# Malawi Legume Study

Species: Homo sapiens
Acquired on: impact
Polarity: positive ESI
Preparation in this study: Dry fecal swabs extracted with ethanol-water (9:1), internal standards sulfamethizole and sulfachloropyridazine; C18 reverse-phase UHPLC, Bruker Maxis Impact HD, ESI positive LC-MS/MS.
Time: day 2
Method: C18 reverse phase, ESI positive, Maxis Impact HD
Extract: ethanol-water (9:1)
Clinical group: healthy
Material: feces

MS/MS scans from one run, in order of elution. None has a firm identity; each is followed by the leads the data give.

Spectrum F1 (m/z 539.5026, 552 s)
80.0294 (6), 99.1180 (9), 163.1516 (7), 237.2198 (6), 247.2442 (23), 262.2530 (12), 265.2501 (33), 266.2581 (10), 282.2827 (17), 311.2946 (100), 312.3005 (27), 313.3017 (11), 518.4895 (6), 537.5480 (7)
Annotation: Tentative composition C34H67O4+.

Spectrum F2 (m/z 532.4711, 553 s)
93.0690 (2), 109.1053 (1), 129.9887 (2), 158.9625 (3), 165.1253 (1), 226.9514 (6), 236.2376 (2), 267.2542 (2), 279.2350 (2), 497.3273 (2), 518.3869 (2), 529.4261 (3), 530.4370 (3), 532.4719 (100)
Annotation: Composition C32H63NNaO3+; not identified further. This ion alone may not settle the call.

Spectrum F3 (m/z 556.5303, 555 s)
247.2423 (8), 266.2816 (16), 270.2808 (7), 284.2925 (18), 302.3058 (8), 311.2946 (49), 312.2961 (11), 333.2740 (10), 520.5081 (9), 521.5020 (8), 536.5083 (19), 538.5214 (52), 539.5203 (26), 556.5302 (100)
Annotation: Ion C34H70NO4+, likely [M+H]+ of C34H69NO4; structure open.
Peak assignments: 247.2423 C18H31+ | 270.2808 C17H36NO+ | 302.3058 C18H40NO2+ | 311.2946 C20H39O2+ | 520.5081 C34H66NO2+ (loss of 2 H2O) | 538.5214 C34H68NO3+ (loss of H2O) | 556.5302 precursor

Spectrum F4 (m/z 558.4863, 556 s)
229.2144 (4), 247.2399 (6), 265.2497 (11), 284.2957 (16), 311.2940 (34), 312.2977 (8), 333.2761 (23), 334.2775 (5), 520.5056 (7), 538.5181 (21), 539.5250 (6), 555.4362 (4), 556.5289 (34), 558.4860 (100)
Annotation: Tentatively the lipid Cer 34:2;O2 (C34H65NO3, [M+Na]+). This ion alone may not settle the call.
Peak assignments: 229.2144 C14H29O2+ | 265.2497 C16H34NaO+ | 284.2957 C18H38NO+ | 311.2940 C20H39O2+ | 333.2761 C20H38NaO2+ | 558.4860 precursor

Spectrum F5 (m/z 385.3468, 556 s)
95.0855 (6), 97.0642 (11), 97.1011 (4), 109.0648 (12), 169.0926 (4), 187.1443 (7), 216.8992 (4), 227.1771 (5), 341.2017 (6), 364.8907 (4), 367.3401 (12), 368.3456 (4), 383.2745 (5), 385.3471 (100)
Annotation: Tentative composition C27H45O+.

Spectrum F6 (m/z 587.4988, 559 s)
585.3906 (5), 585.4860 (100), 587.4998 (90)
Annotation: Tentative composition C36H68NaO4+. A better scan would help confirm this.

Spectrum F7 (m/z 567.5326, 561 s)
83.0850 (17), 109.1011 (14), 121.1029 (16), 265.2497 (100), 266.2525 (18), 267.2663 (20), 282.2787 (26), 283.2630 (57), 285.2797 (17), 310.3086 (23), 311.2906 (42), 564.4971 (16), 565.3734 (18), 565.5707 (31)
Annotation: Composition C36H71O4+; not identified further. A better scan would help confirm this. Much of the strong signal is not assigned to this ion.

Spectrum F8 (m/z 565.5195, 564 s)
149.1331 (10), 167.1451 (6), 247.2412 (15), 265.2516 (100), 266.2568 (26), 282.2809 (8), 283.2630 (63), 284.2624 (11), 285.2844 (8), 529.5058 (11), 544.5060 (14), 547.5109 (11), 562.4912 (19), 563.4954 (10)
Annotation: Composition C36H69O4+; not identified further. A better scan would help confirm this.
Peak assignments: 149.1331 C11H17+ | 247.2412 C18H31+ | 265.2516 C18H33O+ | 283.2630 C18H35O2+ | 547.5109 C36H67O3+ (loss of H2O)

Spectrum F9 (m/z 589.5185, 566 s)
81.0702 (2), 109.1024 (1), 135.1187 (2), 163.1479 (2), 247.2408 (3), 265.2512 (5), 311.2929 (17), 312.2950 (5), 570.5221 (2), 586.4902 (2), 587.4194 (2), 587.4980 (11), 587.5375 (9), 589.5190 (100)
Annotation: Tentative composition C36H70NaO4+. A better scan would help confirm this.

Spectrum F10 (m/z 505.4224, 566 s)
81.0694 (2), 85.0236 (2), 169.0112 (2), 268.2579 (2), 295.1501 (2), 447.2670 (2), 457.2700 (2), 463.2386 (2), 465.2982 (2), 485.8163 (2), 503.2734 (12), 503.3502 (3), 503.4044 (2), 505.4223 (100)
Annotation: Composition C30H58NaO4+; not identified further. This ion alone may not settle the call.

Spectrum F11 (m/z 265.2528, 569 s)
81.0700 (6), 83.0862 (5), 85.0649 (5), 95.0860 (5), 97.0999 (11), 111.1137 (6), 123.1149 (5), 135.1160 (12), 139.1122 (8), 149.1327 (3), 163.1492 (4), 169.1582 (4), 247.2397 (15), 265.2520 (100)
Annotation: Composition C18H33O+; not identified further. Possibly formed in the source.
Peak assignments: 81.0700 C6H9+ | 83.0862 C6H11+ | 85.0649 C5H9O+ | 95.0860 C7H11+ | 135.1160 C10H15+ | 139.1122 C9H15O+ | 149.1327 C11H17+ | 163.1492 C12H19+ | 169.1582 C11H21O+ (loss of C7H12) | 265.2520 precursor

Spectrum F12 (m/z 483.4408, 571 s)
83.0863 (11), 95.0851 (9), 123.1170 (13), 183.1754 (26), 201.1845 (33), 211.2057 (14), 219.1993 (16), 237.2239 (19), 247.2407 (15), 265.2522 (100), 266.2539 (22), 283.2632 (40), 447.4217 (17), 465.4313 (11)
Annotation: Tentatively 12-dodecanoyloxyoctadecanoic acid, CCCCCCCCCCCC(=O)OC(CCCCCC)CCCCCCCCCCC(=O)O or a related isomer (C30H58O4, [M+H]+). Class: Fatty Acyls.
Peak assignments: 83.0863 C6H11+ | 95.0851 C7H11+ | 123.1170 C9H15+ | 183.1754 C12H23O+ | 201.1845 C12H25O2+ | 211.2057 C14H27O+ | 247.2407 C18H31+ | 265.2522 C18H33O+ | 283.2632 C18H35O2+ | 447.4217 C30H55O2+ (loss of 2 H2O) | 465.4313 C30H57O3+ (loss of H2O)
Ranked candidates for C30H58O4 [M+H]+: 0.10 FAHFA 30:0, CCCCCCCCCCCC(=O)OC(CCCCCCCCC)CCCCCCCC(=O)O | 0.10 12-dodecanoyloxyoctadecanoic acid, CCCCCCCCCCCC(=O)OC(CCCCCC)CCCCCCCCCCC(=O)O | 0.04 10-dodecanoyloxyoctadecanoic acid, CCCCCCCCCCCC(=O)OC(CCCCCCCC)CCCCCCCCC(=O)O | 0.76 not listed

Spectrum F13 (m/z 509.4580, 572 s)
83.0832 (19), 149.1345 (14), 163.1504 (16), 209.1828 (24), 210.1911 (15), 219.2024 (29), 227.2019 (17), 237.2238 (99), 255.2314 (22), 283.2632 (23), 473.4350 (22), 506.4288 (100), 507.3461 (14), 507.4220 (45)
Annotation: Tentative composition C32H61O4+. Much of the strong signal is not assigned to this ion.

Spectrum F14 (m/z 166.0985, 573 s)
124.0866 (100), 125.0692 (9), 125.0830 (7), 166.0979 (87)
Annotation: Ion C8H12N3O+, likely [M+H]+ of C8H11N3O; structure open.
Peak assignments: 124.0866 C6H10N3+ (loss of C2H2O) | 166.0979 precursor
Ranked candidates for C8H11N3O [M+H]+: 0.06 N-(2,4-diaminophenyl)acetamide, CC(=O)Nc1ccc(N)cc1N | 0.05 CC(=O)Nc1ccc(C)c(N)n1 (in silico) | 0.04 CC(=O)Nc1nc(N)ccc1C (in silico) | 0.04 CC(=O)Nc1cc(C)cc(N)n1 (in silico) | 0.81 not listed

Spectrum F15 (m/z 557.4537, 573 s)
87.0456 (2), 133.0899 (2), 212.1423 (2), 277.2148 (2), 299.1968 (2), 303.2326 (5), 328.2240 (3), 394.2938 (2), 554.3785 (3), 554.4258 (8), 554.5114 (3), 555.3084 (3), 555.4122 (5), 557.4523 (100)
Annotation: Tentative composition C36H61O4+. This ion alone may not settle the call.

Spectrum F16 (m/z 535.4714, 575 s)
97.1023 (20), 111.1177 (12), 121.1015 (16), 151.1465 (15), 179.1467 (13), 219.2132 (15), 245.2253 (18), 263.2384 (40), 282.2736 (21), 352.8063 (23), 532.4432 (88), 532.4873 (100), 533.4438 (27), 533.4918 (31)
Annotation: Tentative composition C34H63O4+. A better scan would help confirm this. Much of the strong signal is not assigned to this ion.

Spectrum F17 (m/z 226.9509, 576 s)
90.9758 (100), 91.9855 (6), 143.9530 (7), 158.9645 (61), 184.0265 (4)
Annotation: Reads as salt cluster ion (C3HO4F3Na3+). A better scan would help confirm this.

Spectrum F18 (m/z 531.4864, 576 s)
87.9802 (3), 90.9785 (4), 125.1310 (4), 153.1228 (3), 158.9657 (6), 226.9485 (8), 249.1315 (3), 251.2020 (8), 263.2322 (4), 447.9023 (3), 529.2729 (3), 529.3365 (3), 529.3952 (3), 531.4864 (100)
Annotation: Composition C32H64N2NaO2+; not identified further. This ion alone may not settle the call.

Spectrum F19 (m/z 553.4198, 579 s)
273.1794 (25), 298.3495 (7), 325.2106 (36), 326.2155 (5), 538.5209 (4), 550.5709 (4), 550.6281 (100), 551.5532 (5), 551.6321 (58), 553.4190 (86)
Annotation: Tentative composition C34H58NaO4+. A better scan would help confirm this. Much of the strong signal is not assigned to this ion.

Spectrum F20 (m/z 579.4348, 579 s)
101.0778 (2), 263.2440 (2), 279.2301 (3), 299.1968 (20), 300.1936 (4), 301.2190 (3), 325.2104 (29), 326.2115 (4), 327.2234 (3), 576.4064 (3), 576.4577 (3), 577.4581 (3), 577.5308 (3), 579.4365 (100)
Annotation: Tentative composition C36H60NaO4+. A better scan would help confirm this.

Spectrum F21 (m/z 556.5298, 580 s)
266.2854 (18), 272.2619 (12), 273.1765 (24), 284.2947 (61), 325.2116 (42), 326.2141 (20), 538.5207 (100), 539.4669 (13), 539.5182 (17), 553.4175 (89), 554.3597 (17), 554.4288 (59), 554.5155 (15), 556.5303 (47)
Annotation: Likely the lipid Cer 34:0;O3 (C34H69NO4, [M+H]+). Much of the strong signal is not assigned to this ion.

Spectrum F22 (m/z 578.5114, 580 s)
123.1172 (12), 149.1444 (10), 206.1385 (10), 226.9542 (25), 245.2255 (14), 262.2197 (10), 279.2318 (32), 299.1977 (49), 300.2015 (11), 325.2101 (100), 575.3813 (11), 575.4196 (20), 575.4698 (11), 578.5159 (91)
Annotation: Composition C34H69NNaO4+; not identified further. This ion alone may not settle the call.

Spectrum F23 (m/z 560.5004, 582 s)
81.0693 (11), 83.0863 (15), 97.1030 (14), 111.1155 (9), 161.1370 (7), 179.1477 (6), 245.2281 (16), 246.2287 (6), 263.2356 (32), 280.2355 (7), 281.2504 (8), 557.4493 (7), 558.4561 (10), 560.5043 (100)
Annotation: Tentative composition C36H66NO3+. A better scan would help confirm this.

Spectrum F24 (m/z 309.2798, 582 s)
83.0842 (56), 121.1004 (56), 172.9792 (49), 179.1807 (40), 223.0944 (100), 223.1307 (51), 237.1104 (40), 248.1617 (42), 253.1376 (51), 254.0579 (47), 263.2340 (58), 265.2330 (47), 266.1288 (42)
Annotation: Ion C20H37O2+, likely [M+H]+ of C20H36O2; structure open.

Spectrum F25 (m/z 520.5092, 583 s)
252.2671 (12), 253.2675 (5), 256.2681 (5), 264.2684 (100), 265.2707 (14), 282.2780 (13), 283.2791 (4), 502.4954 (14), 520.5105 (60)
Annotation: Composition C34H66NO2+; not identified further. A better scan would help confirm this.
Peak assignments: 252.2671 C17H34N+ | 264.2684 C18H34N+ | 282.2780 C18H36NO+ | 502.4954 C34H64NO+ (loss of H2O) | 520.5105 precursor

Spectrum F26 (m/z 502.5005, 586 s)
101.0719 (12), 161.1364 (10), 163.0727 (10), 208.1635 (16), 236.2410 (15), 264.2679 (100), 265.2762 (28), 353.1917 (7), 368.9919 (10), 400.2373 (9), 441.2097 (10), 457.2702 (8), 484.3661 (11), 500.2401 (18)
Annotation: Tentative composition C34H64NO+. This ion alone may not settle the call.
Peak assignments: 264.2679 C18H34N+

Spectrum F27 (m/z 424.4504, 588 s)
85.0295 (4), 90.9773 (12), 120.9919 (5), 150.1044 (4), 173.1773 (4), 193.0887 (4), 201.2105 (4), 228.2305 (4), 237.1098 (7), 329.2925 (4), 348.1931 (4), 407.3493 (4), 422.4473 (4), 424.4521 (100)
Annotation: Fragments with one fitting formula: 173.1773 C8H21N4+, 85.0295 C4H5O2+.

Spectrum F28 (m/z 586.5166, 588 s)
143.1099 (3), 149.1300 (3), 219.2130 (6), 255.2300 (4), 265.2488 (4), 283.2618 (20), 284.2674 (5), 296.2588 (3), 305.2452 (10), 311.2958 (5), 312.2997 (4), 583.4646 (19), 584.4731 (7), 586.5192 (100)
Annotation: Tentatively the lipid Cer 36:2;O2 (C36H69NO3, [M+Na]+). This ion alone may not settle the call.
Peak assignments: 255.2300 C16H31O2+ | 265.2488 C16H34NaO+ | 283.2618 C18H35O2+ | 296.2588 C18H34NO2+ | 311.2958 C20H39O2+ | 586.5192 precursor

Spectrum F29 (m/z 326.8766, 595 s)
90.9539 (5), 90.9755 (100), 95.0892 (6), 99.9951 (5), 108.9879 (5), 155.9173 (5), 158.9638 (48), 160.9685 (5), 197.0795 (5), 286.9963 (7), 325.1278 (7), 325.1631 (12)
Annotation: Reads as inorganic or metal-containing ion. A better scan would help confirm this.
